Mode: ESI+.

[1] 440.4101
340.3197 999 C21H42NO2+
283.2602 858 C18H35O2+
300.2887 407 C18H38NO2+
284.2661 266
123.1121 255
440.4055 248 C27H54NO3+ precursor
341.3218 206
285.2684 156
366.3486 155
102.0833 149
326.3158 137
184.1704 132 C11H22NO+
339.2173 123
142.0694 117
121.0605 107
190.1176 99
281.2836 97 C19H37O+
81.0637 96
293.1737 96
300.3427 94
314.0131 93
301.2931 89
ID: Best ion formula, uncertain: C27H54NO3+. Estimated probability 0.58. Eluted at 7.6 min.

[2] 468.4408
368.3506 999 C23H46NO2+
311.2938 470 C20H39O2+
468.4472 437
369.3548 361
312.2960 278
328.3210 226 C20H42NO2+
102.0848 109
354.3272 90
184.1671 78
370.3521 77
123.1097 68
196.1142 66
329.3252 65
427.2632 65
409.3631 61 C26H49O3+
310.3314 60
392.0624 59
137.0320 56
95.0512 55
149.1303 55
410.1799 55
189.0468 54
ID: Best ion formula, uncertain: C29H58NO3+. A better scan would help confirm this. Estimated probability 0.82. Eluted at 8.3 min.

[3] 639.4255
219.1718 999 C15H23O+
639.4268 340 C39H59O7+ precursor
220.1740 231
583.3643 127 C35H51O7+
584.3676 76
527.3014 73 C31H43O7+
528.3088 59
637.4019 47
205.1182 44
163.1112 42 C11H15O+
421.2555 41 C24H37O6+
585.3763 34
221.1802 31
ID: Best ion formula, uncertain: C39H59O7+. This ion alone may not settle the call. Estimated probability 0.75. Eluted at 8.5 min.

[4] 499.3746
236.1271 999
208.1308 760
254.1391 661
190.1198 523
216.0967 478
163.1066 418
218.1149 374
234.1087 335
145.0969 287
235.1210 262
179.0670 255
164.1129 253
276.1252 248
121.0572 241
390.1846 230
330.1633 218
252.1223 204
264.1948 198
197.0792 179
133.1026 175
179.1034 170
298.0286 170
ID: Best ion formula, uncertain: C32H51O4+. This spectrum alone may not be enough to confirm it. Much of the strong signal is not assigned to this ion. Eluted at 8.7 min.

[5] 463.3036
463.3027 999 C26H40N4NaO2+ precursor
351.1768 352 C18H24N4NaO2+
147.0502 71
352.1791 71
333.1672 68 C18H22N4NaO+
239.0511 65 C10H8N4NaO2+
334.1725 59
203.0964 49
86.0902 45
111.0759 43
183.0478 43
151.1426 42
173.0872 42
461.3531 41
200.0596 40
293.2162 40
157.0625 39 C9H10NaO+
91.8823 39
126.0609 39
109.0611 38 C5H10NaO+
90.9358 36
189.0856 36
ID: Best ion formula, uncertain: C26H40N4NaO2+. This ion alone may not settle the call. Estimated probability 0.61. Eluted at 9.0 min.

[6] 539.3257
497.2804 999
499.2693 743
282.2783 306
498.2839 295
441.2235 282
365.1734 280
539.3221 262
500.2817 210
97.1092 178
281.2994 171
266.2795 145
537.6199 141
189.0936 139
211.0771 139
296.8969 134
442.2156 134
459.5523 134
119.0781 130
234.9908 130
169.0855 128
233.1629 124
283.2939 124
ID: Best ion formula, uncertain: C31H49NaO4P+. This ion alone may not settle the call. Much of the strong signal is not assigned to this ion. Eluted at 10.4 min.

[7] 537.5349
282.2775 999 C18H36NO+
281.2932 300 C18H37N2+
283.2808 220
535.3895 187
299.3067 158 C18H39N2O+
534.3903 110
424.2886 90
280.2606 81 C18H34NO+
214.2135 73
184.8802 71
423.2680 71
497.4312 71
235.7347 69
470.3302 68
535.4741 66
271.3277 63
185.1263 62 C9H17N2O2+
190.0378 62
258.0048 62
410.3335 61
317.1484 57
378.2946 57
ID: Likely formula C34H68N2O2 ([M+H]+, ion C34H69N2O2+). Estimated probability 0.76. Eluted at 10.7 min.
Chance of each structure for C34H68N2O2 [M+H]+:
- 0.29 N-[2-(hexadecanoylamino)ethyl]hexadecanamide, CCCCCCCCCCCCCCCC(=O)NCCNC(=O)CCCCCCCCCCCCCCC
- 0.04 2-hexyl-N-[2-(2-hexyldecanoylamino)ethyl]decanamide, CCCCCCCCC(CCCCCC)C(=O)NCCNC(=O)C(CCCCCC)CCCCCCCC
- 0.67 not listed

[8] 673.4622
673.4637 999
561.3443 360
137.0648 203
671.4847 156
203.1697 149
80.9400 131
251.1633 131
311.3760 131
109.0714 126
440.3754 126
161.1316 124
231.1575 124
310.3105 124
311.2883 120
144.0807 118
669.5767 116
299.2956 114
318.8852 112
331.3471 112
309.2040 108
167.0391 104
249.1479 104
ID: Best ion formula, uncertain: C40H65O8+. A better scan would help confirm this. Eluted at 10.8 min.

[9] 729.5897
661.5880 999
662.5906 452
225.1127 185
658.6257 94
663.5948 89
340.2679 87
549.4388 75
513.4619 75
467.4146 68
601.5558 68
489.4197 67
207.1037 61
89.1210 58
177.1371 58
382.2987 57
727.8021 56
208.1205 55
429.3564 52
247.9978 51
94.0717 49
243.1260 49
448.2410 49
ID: Ranked ion formulas (unconfirmed): C41H82N2O6P+ 0.14. Eluted at 11.4 min.

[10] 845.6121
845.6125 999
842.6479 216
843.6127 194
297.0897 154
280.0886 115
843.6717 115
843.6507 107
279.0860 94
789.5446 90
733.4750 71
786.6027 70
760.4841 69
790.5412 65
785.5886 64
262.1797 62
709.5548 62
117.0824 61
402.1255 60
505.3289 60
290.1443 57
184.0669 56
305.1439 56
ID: Best ion formula, uncertain: C48H86NaO10+. This ion alone may not settle the call. Eluted at 12.4 min.

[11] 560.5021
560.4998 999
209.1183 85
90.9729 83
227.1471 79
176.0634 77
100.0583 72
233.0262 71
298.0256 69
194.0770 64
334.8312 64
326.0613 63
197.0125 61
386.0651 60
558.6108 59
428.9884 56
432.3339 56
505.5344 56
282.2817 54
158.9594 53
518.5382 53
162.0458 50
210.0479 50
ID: Ion formula C34H67NNaO3+; adduct and structure open. This ion alone may not settle the call. Eluted at 12.6 min.

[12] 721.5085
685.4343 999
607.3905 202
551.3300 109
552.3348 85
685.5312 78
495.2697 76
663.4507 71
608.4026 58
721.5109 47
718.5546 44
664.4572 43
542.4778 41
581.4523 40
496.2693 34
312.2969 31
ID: Best ion formula, uncertain: C44H70N2O4P+. This ion alone may not settle the call. Much of the strong signal is not assigned to this ion. Eluted at 13.0 min.

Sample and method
Source given for the study: Homo sapiens
Instrument: maXis
Preparation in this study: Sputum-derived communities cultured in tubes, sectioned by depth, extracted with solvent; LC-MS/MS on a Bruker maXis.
Material: sputum culture section
Data set: 3D WinCF Tubes
Keywords: cystic fibrosis
Repository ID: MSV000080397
